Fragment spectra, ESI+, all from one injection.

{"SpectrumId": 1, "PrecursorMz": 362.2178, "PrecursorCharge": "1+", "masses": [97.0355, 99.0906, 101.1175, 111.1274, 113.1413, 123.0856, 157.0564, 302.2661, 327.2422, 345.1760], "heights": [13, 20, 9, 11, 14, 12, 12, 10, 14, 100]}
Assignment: Composition C17H32NO7+; not identified further. This scan alone may not settle the call. tR 9.6 min.

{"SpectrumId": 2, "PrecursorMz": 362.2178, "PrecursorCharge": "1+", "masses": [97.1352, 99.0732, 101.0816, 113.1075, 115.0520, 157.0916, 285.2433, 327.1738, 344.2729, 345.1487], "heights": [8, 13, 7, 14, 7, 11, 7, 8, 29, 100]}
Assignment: Composition C17H32NO7+; not identified further. This scan alone may not settle the call. tR 10.2 min.

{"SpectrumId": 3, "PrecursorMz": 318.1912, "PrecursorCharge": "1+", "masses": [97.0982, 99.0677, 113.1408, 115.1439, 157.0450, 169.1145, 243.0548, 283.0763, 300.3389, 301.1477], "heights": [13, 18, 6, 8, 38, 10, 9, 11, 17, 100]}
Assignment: Best ion formula, uncertain: C15H28NO6+. This scan alone may not settle the call. Some main peaks are unassigned, so the spectrum may be mixed. tR 9.4 min.

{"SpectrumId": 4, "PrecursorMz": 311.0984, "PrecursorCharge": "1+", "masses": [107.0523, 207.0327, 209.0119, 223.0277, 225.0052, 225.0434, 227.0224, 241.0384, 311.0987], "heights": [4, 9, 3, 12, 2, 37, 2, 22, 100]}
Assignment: Likely siloxane background ion. (p = 0.95). tR 8.4 min.

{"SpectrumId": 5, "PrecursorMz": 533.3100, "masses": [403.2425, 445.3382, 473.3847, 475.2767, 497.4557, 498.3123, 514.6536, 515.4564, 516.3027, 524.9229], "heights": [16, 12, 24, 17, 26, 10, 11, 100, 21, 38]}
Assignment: Best ion formula, uncertain: C30H45O8+. tR 9.9 min.

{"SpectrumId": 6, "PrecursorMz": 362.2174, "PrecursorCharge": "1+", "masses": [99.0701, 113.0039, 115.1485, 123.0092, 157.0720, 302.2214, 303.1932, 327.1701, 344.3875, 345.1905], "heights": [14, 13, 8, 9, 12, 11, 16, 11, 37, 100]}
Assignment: Composition C17H32NO7+; not identified further. This scan alone may not settle the call. tR 8.6 min.

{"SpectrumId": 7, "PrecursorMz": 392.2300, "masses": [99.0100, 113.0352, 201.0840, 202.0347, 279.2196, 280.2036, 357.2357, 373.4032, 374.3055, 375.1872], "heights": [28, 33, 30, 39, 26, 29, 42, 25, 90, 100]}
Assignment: Best ion formula, uncertain: C18H34NO8+. This scan alone may not settle the call. tR 9.5 min.

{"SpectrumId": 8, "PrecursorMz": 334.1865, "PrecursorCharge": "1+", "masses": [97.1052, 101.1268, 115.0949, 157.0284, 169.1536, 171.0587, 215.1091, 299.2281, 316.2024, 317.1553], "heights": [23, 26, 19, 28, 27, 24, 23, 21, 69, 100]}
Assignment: Composition C15H28NO7+; not identified further. This scan alone may not settle the call. tR 9.8 min.

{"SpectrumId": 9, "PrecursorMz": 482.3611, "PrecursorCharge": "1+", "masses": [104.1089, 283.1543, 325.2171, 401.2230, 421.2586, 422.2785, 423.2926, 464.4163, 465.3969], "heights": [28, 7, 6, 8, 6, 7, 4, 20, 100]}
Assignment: Composition C24H53NO6P+; not identified further. This scan alone may not settle the call. Some main peaks are unassigned, so the spectrum may be mixed. tR 8.4 min.

{"SpectrumId": 10, "PrecursorMz": 263.2700, "masses": [95.0854, 104.9924, 109.1013, 123.1170, 132.1385, 245.1179, 245.1543, 245.2270], "heights": [5, 16, 6, 4, 100, 4, 6, 25], "ion": ["C7H11+ (C7H24N2O2 lost)", "", "C8H13+ (C6H22N2O2 lost)", "C9H15+ (C5H20N2O2 lost)", "C7H18NO+ (C7H17NO lost)", "", "", ""]}
Assignment: Best ion formula, uncertain: C14H35N2O2+. (p = 0.74). tR 10.7 min.

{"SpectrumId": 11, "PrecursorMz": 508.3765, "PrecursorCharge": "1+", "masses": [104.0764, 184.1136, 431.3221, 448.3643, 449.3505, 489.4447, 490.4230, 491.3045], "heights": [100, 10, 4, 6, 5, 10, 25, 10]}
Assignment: Best ion formula, uncertain: C26H55NO6P+. tR 8.5 min.

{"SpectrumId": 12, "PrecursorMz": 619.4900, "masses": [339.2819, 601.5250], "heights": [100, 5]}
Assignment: Best ion formula, uncertain: C36H68NaO6+. This scan alone may not settle the call. tR 9.5 min.

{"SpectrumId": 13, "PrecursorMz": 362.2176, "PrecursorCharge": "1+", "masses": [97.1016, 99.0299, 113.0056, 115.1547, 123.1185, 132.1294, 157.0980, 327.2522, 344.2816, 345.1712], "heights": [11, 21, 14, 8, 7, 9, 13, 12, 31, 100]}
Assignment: Composition C17H32NO7+; not identified further. This scan alone may not settle the call. tR 11.3 min.

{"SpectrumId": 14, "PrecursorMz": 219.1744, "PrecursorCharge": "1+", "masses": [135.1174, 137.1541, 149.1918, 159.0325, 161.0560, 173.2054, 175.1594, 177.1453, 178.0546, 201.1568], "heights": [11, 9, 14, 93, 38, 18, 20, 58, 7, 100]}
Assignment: By mass alone: 135.1174 C10H15+. tR 9.4 min.

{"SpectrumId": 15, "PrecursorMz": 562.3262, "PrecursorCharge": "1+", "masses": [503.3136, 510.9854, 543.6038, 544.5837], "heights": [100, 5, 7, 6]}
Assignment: Tentatively the lipid LPC 18:0 (C26H54NO7P, [M+K]+). This scan alone may not settle the call. (p = 0.52). tR 9.2 min.

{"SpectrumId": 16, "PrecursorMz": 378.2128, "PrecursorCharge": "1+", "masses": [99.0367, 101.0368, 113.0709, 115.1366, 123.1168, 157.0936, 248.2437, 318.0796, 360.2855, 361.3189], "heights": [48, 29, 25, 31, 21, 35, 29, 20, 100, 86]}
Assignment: By mass alone: 123.1168 C9H15+, 113.0709 C5H9N2O+. tR 9.2 min.

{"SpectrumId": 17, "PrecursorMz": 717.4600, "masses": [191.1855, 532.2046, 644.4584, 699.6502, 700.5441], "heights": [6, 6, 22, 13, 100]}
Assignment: Best ion formula, uncertain: C42H61N4O6+. This scan alone may not settle the call. Some main peaks are unassigned, so the spectrum may be mixed. tR 10.8 min.

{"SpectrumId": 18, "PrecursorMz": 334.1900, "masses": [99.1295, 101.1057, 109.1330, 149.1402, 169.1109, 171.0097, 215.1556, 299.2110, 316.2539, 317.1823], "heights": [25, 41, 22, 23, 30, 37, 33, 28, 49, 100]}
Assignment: By mass alone: 149.1402 C5H17N4O+. tR 8.3 min.

{"SpectrumId": 19, "PrecursorMz": 263.2700, "masses": [95.0854, 104.9922, 109.1012, 121.1013, 123.1170, 132.1385, 203.1071, 245.1166, 245.1539, 245.2268], "heights": [9, 15, 10, 5, 8, 100, 4, 4, 8, 19], "ion": ["C7H11+ (C7H24N2O2 lost)", "", "C8H13+ (C6H22N2O2 lost)", "C9H13+ (C5H22N2O2 lost)", "C9H15+ (C5H20N2O2 lost)", "C7H18NO+ (C7H17NO lost)", "", "", "", ""]}
Assignment: Best ion formula, uncertain: C14H35N2O2+. (p = 0.74). tR 8.7 min.

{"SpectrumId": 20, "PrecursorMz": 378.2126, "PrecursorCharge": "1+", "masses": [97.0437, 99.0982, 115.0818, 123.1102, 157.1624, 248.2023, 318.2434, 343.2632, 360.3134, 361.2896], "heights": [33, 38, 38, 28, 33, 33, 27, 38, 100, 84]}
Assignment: Unknown. tR 10.3 min.

{"SpectrumId": 21, "PrecursorMz": 701.3600, "masses": [189.0315, 241.0631, 245.0943, 401.2094, 701.3591], "heights": [5, 13, 21, 100, 7], "ion": ["C7H10O4P+", "C11H14O4P+", "C11H18O4P+", "C20H34O6P+", "C35H59O10P2+ (precursor)"]}
Assignment: Best ion formula, uncertain: C35H59O10P2+. (p = 0.75). tR 8.5 min.

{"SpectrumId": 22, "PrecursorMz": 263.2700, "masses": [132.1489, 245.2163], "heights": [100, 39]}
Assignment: Best ion formula, uncertain: C14H35N2O2+. This scan alone may not settle the call. Some main peaks are unassigned, so the spectrum may be mixed. tR 9.0 min.

{"SpectrumId": 23, "PrecursorMz": 263.2700, "masses": [95.0854, 104.9924, 109.1013, 121.1013, 123.1171, 132.1386, 137.0965, 245.1177, 245.1544, 245.2270], "heights": [5, 10, 7, 4, 6, 100, 4, 5, 8, 27], "ion": ["C7H11+ (C7H24N2O2 lost)", "", "C8H13+ (C6H22N2O2 lost)", "C9H13+ (C5H22N2O2 lost)", "C9H15+ (C5H20N2O2 lost)", "C7H18NO+ (C7H17NO lost)", "", "", "", ""]}
Assignment: Best ion formula, uncertain: C14H35N2O2+. (p = 0.74). tR 9.5 min.

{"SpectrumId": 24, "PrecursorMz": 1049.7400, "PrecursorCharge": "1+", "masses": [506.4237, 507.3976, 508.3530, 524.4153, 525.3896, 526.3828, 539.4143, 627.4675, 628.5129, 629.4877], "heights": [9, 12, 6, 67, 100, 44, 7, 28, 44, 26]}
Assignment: Best ion formula, uncertain: C52H109N2O14P2+. What was isolated is the M+2 isotope of that ion. tR 9.2 min.

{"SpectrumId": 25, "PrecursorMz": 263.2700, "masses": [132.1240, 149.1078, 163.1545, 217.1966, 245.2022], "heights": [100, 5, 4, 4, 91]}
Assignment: Best ion formula, uncertain: C14H35N2O2+. This scan alone may not settle the call. Some main peaks are unassigned, so the spectrum may be mixed. tR 9.9 min.

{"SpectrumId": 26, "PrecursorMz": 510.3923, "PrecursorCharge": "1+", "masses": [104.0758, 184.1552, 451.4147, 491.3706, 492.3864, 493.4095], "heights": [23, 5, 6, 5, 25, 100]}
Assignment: Best ion formula, uncertain: C26H57NO6P+. tR 10.1 min.

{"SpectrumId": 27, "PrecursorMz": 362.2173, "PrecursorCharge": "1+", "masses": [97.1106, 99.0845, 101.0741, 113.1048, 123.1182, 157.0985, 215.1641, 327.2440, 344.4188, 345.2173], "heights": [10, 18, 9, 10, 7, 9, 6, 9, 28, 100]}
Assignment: Composition C17H32NO7+; not identified further. This scan alone may not settle the call. tR 9.0 min.

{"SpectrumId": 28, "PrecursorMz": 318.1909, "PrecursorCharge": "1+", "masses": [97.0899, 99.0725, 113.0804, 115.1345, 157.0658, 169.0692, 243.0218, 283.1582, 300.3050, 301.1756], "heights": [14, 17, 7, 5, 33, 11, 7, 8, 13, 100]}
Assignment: Composition C15H28NO6+; not identified further. This scan alone may not settle the call. Some main peaks are unassigned, so the spectrum may be mixed. tR 8.6 min.

{"SpectrumId": 29, "PrecursorMz": 282.2795, "PrecursorCharge": "1+", "masses": [95.0854, 97.1011, 111.1169, 114.0914, 128.1072, 135.1171, 149.1328, 247.2425, 265.2530, 282.2796], "heights": [7, 12, 9, 9, 8, 10, 10, 33, 30, 100], "ion": ["C7H11+ (C11H25NO lost)", "C7H13+ (C11H23NO lost)", "C8H15+ (C10H21NO lost)", "C6H12NO+ (C12H24 lost)", "C7H14NO+ (C11H22 lost)", "C10H15+ (C8H21NO lost)", "C11H17+ (C7H19NO lost)", "C18H31+ (H2O + NH3 lost)", "C18H33O+ (NH3 lost)", "C18H36NO+ (precursor)"]}
Assignment: Tentatively the lipid FA 18:1 amide (C18H35NO, [M+H]+). (p = 0.50). tR 9.6 min.

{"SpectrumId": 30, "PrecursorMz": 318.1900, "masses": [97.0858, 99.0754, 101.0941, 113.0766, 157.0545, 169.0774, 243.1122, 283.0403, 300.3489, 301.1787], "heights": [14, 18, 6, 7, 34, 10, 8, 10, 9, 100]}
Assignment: Composition C15H28NO6+; not identified further. This scan alone may not settle the call. Some main peaks are unassigned, so the spectrum may be mixed. tR 9.0 min.

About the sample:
Organism: Homo sapiens
Acquired on: LTQ Velos ETD
Clinical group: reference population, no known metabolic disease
Method: LC-MS/MS lipidomics positive mode
Material: blood plasma
Dataset: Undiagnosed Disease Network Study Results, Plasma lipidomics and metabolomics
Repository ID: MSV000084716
